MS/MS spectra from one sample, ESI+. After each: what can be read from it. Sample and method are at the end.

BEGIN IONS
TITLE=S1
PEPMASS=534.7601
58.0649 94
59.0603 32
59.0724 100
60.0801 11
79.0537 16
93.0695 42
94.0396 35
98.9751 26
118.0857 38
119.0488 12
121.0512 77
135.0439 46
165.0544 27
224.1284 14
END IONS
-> By mass alone: 121.0512 C5H5N4+, 119.0488 C8H7O+, 93.0695 C7H9+, 59.0603 C2H7N2+, 58.0649 C3H8N+. Formula: undetermined. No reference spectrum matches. Retention time: 0.3 min.

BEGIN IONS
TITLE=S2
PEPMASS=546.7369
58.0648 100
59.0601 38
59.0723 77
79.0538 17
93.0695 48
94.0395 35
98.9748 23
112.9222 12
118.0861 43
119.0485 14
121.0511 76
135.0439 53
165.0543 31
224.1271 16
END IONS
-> By mass alone: 121.0511 C5H5N4+, 118.0861 C5H12NO2+, 93.0695 C7H9+, 79.0538 C6H7+, 59.0601 C2H7N2+, 58.0648 C3H8N+. Formula: undetermined. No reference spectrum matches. Retention time: 0.2 min.

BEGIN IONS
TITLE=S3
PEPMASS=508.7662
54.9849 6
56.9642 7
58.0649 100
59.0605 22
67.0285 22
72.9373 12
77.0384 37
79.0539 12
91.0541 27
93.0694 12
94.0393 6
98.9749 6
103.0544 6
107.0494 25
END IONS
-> By mass alone: 107.0494 C7H7O+, 103.0544 C8H7+, 91.0541 C7H7+, 79.0539 C6H7+, 77.0384 C6H5+, 59.0605 C2H7N2+, 58.0649 C3H8N+. Commonly read as 91.0541 (benzyl or tropylium), though other structures fit. Formula: undetermined. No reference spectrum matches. Retention time: 0.3 min.

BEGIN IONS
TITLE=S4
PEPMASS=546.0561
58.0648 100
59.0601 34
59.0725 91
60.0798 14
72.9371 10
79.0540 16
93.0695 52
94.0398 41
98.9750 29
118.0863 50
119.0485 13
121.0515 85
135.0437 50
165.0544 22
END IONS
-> By mass alone: 118.0863 C5H12NO2+, 94.0398 C4H4N3+, 79.0540 C6H7+, 59.0601 C2H7N2+, 58.0648 C3H8N+. Formula: undetermined. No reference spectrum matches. Retention time: 0.4 min.

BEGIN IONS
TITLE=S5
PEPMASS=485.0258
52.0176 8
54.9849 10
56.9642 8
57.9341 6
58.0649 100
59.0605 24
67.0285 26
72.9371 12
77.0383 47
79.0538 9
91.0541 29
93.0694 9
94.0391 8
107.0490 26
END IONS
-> By mass alone: 107.0490 C7H7O+, 91.0541 C7H7+, 79.0538 C6H7+, 77.0383 C6H5+, 59.0605 C2H7N2+, 58.0649 C3H8N+. Commonly read as 91.0541 (benzyl or tropylium), though other structures fit. Formula: undetermined. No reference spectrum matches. Retention time: 0.1 min.

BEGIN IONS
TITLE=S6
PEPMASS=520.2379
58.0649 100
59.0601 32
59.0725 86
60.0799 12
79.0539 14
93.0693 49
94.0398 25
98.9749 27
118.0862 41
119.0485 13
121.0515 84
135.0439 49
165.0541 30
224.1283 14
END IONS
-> By mass alone: 118.0862 C5H12NO2+, 94.0398 C4H4N3+, 79.0539 C6H7+, 59.0601 C2H7N2+, 58.0649 C3H8N+. Formula: undetermined. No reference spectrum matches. Retention time: 0.4 min.

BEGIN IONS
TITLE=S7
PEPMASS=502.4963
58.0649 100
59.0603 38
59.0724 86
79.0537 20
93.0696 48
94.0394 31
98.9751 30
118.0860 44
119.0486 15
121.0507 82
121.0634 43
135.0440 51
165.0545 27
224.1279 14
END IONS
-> By mass alone: 121.0507 C5H5N4+, 118.0860 C5H12NO2+, 93.0696 C7H9+, 59.0603 C2H7N2+, 58.0649 C3H8N+. Formula: undetermined. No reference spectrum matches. Retention time: 0.2 min.

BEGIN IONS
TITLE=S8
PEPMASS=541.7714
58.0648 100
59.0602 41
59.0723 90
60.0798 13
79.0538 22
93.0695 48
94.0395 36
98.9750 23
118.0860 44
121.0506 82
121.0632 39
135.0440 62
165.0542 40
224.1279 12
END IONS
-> By mass alone: 121.0506 C5H5N4+, 118.0860 C5H12NO2+, 93.0695 C7H9+, 59.0602 C2H7N2+, 58.0648 C3H8N+. Formula: undetermined. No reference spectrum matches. Retention time: 0.4 min.

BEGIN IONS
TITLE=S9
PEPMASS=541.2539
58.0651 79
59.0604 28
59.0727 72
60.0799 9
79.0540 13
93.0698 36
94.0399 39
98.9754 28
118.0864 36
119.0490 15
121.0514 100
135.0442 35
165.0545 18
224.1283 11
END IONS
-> By mass alone: 121.0514 C5H5N4+, 119.0490 C8H7O+, 118.0864 C5H12NO2+, 94.0399 C4H4N3+, 93.0698 C7H9+, 79.0540 C6H7+, 59.0604 C2H7N2+, 58.0651 C3H8N+. Formula: undetermined. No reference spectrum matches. Retention time: 0.0 min.

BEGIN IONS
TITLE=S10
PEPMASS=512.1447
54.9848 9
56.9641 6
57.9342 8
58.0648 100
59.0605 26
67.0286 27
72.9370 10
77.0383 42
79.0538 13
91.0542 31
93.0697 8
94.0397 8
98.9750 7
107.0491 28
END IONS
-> By mass alone: 107.0491 C7H7O+, 94.0397 C4H4N3+, 93.0697 C7H9+, 91.0542 C7H7+, 77.0383 C6H5+, 59.0605 C2H7N2+, 58.0648 C3H8N+. Commonly read as 91.0542 (benzyl or tropylium), though other structures fit. Formula candidates: C28H22N3O7+ (score 0.26, explains 58%). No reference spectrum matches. Retention time: 0.3 min.

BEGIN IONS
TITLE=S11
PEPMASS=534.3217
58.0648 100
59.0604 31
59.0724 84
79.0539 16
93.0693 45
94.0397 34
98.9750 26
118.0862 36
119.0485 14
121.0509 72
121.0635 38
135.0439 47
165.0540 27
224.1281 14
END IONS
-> By mass alone: 121.0509 C5H5N4+, 118.0862 C5H12NO2+, 94.0397 C4H4N3+, 79.0539 C6H7+, 59.0604 C2H7N2+, 58.0648 C3H8N+. Formula: undetermined. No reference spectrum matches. Retention time: 0.3 min.

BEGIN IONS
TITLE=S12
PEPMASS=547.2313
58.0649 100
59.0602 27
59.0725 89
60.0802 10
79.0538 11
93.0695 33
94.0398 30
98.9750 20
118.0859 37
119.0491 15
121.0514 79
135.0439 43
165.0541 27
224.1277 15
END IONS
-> By mass alone: 121.0514 C5H5N4+, 118.0859 C5H12NO2+, 94.0398 C4H4N3+, 93.0695 C7H9+, 79.0538 C6H7+, 59.0602 C2H7N2+, 58.0649 C3H8N+. Formula: undetermined. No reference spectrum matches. Retention time: 0.4 min.

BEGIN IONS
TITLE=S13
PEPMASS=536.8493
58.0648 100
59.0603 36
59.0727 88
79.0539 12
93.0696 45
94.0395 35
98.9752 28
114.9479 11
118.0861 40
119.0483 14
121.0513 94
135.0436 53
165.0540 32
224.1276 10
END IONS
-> By mass alone: 121.0513 C5H5N4+, 118.0861 C5H12NO2+, 93.0696 C7H9+, 79.0539 C6H7+, 59.0603 C2H7N2+, 58.0648 C3H8N+. Formula: undetermined. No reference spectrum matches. Retention time: 0.4 min.

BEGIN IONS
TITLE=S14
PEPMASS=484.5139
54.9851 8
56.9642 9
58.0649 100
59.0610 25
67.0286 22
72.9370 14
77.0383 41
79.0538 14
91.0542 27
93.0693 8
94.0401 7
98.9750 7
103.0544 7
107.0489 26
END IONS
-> By mass alone: 107.0489 C7H7O+, 103.0544 C8H7+, 94.0401 C4H4N3+, 91.0542 C7H7+, 79.0538 C6H7+, 77.0383 C6H5+, 58.0649 C3H8N+. Commonly read as 91.0542 (benzyl or tropylium), though other structures fit. Formula: undetermined. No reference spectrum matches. Retention time: 0.3 min.

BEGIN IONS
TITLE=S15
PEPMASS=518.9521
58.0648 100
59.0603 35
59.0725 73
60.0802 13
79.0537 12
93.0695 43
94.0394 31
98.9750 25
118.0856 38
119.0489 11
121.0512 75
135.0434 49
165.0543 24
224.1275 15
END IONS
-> By mass alone: 121.0512 C5H5N4+, 119.0489 C8H7O+, 93.0695 C7H9+, 59.0603 C2H7N2+, 58.0648 C3H8N+. Formula: undetermined. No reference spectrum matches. Retention time: 0.3 min.

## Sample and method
Study organism: Water
Sample: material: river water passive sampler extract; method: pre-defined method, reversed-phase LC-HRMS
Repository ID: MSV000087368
